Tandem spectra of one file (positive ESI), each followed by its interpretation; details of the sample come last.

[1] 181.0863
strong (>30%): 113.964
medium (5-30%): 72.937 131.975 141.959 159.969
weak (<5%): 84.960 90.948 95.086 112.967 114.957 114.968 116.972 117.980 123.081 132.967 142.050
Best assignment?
Tentative composition C10H13O3+. Much of the strong signal is not assigned to this ion. Retention time: 4 s.

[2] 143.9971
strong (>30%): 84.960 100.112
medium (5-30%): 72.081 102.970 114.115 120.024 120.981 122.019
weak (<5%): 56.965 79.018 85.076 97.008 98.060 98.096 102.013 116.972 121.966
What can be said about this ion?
Unknown. Retention time: 16 s.

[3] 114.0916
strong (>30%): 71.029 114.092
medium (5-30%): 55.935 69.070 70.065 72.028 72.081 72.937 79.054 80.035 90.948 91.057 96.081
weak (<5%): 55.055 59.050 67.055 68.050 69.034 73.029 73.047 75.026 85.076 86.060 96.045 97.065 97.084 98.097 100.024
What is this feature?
The ion is C6H12NO+. A better scan would help confirm this. Retention time: 71 s.

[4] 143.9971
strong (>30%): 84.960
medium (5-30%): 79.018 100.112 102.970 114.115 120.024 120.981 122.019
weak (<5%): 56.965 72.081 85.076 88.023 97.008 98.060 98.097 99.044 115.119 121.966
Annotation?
Low-mass fragments fit 79.018 C5H3O+. Retention time: 89 s.

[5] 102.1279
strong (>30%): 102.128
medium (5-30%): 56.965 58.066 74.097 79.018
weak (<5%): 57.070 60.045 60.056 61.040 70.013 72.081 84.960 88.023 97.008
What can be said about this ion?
Likely formula C6H15N ([M+H]+, ion C6H16N+). Retention time: 129 s.

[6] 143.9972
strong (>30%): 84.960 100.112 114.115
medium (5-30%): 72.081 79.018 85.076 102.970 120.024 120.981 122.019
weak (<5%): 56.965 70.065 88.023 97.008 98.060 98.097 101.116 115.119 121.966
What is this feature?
Low-mass fragments fit 79.018 C5H3O+. Retention time: 130 s.

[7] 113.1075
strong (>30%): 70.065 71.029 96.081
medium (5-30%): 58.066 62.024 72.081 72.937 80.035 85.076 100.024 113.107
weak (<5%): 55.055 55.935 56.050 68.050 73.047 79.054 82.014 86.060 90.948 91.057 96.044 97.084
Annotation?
Likely formula C6H12N2 ([M+H]+, ion C6H13N2+). Much of the strong signal is not assigned to this ion. Retention time: 145 s.

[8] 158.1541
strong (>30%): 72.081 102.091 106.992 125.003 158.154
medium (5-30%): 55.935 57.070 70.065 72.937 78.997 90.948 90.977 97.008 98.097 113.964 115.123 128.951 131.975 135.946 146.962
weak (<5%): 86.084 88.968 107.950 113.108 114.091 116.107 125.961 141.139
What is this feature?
The ion is C9H20NO+. Much of the strong signal is not assigned to this ion. Retention time: 161 s.

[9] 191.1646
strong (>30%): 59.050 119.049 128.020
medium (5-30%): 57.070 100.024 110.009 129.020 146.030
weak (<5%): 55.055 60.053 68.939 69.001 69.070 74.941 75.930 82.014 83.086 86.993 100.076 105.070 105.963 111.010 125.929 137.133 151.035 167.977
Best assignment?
Likely formula C10H22O3 ([M+H]+, ion C10H23O3+). Much of the strong signal is not assigned to this ion. Retention time: 161 s.

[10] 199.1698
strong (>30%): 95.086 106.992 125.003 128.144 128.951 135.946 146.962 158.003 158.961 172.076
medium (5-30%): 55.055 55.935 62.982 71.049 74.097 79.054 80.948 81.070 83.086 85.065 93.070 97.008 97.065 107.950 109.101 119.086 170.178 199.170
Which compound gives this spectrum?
Likely formula C12H22O2 ([M+H]+, ion C12H23O2+). Much of the strong signal is not assigned to this ion. Retention time: 162 s.

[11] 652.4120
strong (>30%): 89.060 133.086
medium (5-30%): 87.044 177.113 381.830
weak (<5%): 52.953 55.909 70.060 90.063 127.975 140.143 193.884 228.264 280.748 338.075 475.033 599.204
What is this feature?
Likely HO-PEG14-OH, OCCOCCOCCOCCOCCOCCOCCOCCOCCOCCOCCOCCOCCOCCO (C28H58O15, [M+NH4]+). Likely class: Organooxygen compounds. Retention time: 171 s.
Assigned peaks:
- 87.044 C4H7O2+
- 89.060 C4H9O2+ (*CCOCCO)
- 133.086 C6H13O3+ (*CCOCCOCCO)
- 177.113 C8H17O4+ (*CCOCCOCCOCCO)
Candidates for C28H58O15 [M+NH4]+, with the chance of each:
- HO-PEG14-OH, OCCOCCOCCOCCOCCOCCOCCOCCOCCOCCOCCOCCOCCOCCO (0.84)
- other (0.16)

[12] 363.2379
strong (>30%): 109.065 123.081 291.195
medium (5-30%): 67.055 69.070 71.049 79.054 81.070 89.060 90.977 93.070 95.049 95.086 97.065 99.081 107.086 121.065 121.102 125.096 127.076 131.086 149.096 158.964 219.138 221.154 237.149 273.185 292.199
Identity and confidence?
Likely formula C18H34O7 ([M+H]+, ion C18H35O7+). Retention time: 174 s.
Assigned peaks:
- 67.055 C5H7+
- 69.070 C5H9+
- 71.049 C4H7O+
- 79.054 C6H7+
- 81.070 C6H9+
- 89.060 C4H9O2+
- 93.070 C7H9+
- 95.049 C6H7O+
- 95.086 C7H11+
- 97.065 C6H9O+
- 99.081 C6H11O+
- 107.086 C8H11+
- 109.065 C7H9O+
- 121.065 C8H9O+
- 121.102 C9H13+
- 123.081 C8H11O+
- 125.096 C8H13O+
- 127.076 C7H11O2+
- 131.086 C10H11+
- 149.096 C10H13O+
- 273.185 C18H25O2+
- 291.195 C18H27O3+

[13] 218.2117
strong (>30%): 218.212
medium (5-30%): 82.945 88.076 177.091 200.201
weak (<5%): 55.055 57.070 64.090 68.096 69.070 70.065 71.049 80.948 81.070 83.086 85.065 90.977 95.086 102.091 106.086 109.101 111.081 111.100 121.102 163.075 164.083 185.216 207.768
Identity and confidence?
The ion is C12H28NO2+. Retention time: 175 s.
Assigned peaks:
- 55.055 C4H7+
- 57.070 C4H9+
- 69.070 C5H9+
- 71.049 C4H7O+
- 81.070 C6H9+
- 83.086 C6H11+
- 85.065 C5H9O+
- 95.086 C7H11+
- 109.101 C8H13+
- 111.081 C7H11O+
- 200.201 C12H26NO+
- 218.212 C12H28NO2+ precursor

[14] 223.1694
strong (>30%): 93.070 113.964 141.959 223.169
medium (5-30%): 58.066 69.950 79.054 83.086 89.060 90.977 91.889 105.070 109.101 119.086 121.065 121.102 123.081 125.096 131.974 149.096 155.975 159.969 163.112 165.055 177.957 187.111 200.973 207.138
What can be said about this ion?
Tentative composition C14H23O2+. Much of the strong signal is not assigned to this ion. Retention time: 177 s.

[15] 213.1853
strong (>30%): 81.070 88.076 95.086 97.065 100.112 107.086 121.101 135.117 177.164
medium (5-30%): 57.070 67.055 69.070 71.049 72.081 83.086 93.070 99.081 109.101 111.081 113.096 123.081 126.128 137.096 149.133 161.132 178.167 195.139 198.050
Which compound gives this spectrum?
Likely formula C13H24O2 ([M+H]+, ion C13H25O2+). Retention time: 178 s.
Assigned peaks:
- 57.070 C4H9+
- 67.055 C5H7+
- 69.070 C5H9+
- 71.049 C4H7O+
- 81.070 C6H9+
- 83.086 C6H11+
- 93.070 C7H9+
- 95.086 C7H11+
- 97.065 C6H9O+
- 99.081 C6H11O+
- 107.086 C8H11+
- 109.101 C8H13+
- 111.081 C7H11O+
- 113.096 C7H13O+
- 135.117 C10H15+
- 149.133 C11H17+
- 161.132 C12H17+
- 177.164 C13H21+

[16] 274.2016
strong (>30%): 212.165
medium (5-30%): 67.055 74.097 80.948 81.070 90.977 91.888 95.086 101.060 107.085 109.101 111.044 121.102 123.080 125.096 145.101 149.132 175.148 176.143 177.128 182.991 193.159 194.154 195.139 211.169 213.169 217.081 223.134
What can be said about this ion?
Tentative composition C14H28NO4+. Retention time: 196 s.
Assigned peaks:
- 67.055 C5H7+
- 74.097 C4H12N+
- 81.070 C6H9+
- 95.086 C7H11+
- 101.060 C5H9O2+
- 107.085 C8H11+
- 109.101 C8H13+
- 111.044 C6H7O2+
- 121.102 C9H13+
- 123.080 C8H11O+
- 125.096 C8H13O+
- 145.101 C11H13+
- 149.132 C11H17+
- 175.148 C13H19+
- 176.143 C12H18N+
- 177.128 C12H17O+
- 193.159 C13H21O+
- 194.154 C12H20NO+
- 195.139 C12H19O2+
- 211.169 C13H23O2+
- 212.165 C12H22NO2+

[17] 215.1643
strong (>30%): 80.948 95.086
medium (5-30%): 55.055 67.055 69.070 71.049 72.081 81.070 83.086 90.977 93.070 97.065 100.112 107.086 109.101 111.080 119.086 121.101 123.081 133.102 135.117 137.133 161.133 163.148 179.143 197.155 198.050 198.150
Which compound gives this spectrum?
The ion is C12H23O3+. Retention time: 197 s.
Assigned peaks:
- 55.055 C4H7+
- 67.055 C5H7+
- 69.070 C5H9+
- 71.049 C4H7O+
- 81.070 C6H9+
- 83.086 C6H11+
- 93.070 C7H9+
- 95.086 C7H11+
- 97.065 C6H9O+
- 107.086 C8H11+
- 109.101 C8H13+
- 111.080 C7H11O+
- 119.086 C9H11+
- 121.101 C9H13+
- 133.102 C10H13+
- 135.117 C10H15+
- 137.133 C10H17+
- 161.133 C12H17+
- 179.143 C12H19O+
- 197.155 C12H21O2+

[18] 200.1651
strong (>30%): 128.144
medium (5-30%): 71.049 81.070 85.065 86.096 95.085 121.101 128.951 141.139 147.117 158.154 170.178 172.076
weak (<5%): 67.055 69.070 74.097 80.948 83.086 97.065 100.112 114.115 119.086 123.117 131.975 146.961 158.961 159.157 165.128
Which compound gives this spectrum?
Tentative composition C11H22NO2+. This spectrum alone may not be enough to confirm it. Retention time: 198 s.
Assigned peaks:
- 67.055 C5H7+
- 69.070 C5H9+
- 71.049 C4H7O+
- 81.070 C6H9+
- 83.086 C6H11+
- 85.065 C5H9O+
- 95.085 C7H11+
- 121.101 C9H13+
- 147.117 C11H15+
- 158.154 C9H20NO+
- 165.128 C11H17O+

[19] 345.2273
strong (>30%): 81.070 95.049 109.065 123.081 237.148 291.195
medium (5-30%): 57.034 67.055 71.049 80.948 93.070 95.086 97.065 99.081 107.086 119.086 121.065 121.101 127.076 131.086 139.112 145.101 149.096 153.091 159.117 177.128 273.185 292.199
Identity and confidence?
[M+H]+ of C18H32O6; a weak lead is delta14-9-PhytoF, CCC(O)C=CC(O)C1CC(O)C(CCCCCCCC(=O)O)O1 or something close to it. Retention time: 199 s.
Assigned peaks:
- 57.034 C3H5O+
- 67.055 C5H7+
- 71.049 C4H7O+
- 81.070 C6H9+
- 93.070 C7H9+
- 95.049 C6H7O+
- 95.086 C7H11+
- 97.065 C6H9O+
- 99.081 C6H11O+
- 107.086 C8H11+
- 109.065 C7H9O+
- 119.086 C9H11+
- 121.065 C8H9O+
- 121.101 C9H13+
- 123.081 C8H11O+
- 127.076 C7H11O2+
- 131.086 C10H11+
- 139.112 C9H15O+
- 145.101 C11H13+
- 149.096 C10H13O+
- 153.091 C9H13O2+
- 159.117 C12H15+
- 177.128 C12H17O+
- 273.185 C18H25O2+
- 291.195 C18H27O3+
Candidates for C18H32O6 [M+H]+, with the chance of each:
- delta14-9-PhytoF, CCC(O)C=CC(O)C1CC(O)C(CCCCCCCC(=O)O)O1 (0.10)
- delta14-10-PhytoF, CCC(O)C=CC1OC(C(O)CCCCCCCC(=O)O)CC1O (0.05)
- FA 18:2+4O, CCC(O)C1CC(O)C(C=CC(O)CCCCCCCC(=O)O)O1 (0.04)
- delta10-13-PhytoF, CCC1OC(C(O)C=CC(O)CCCCCCCC(=O)O)CC1O (0.03)
- other (0.78)

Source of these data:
MS platform: Q Exactive
Sample: run type: blank
Title: Mono-Colonized GF Reporter Mice
Tags: Germ-free, Mouse
Repository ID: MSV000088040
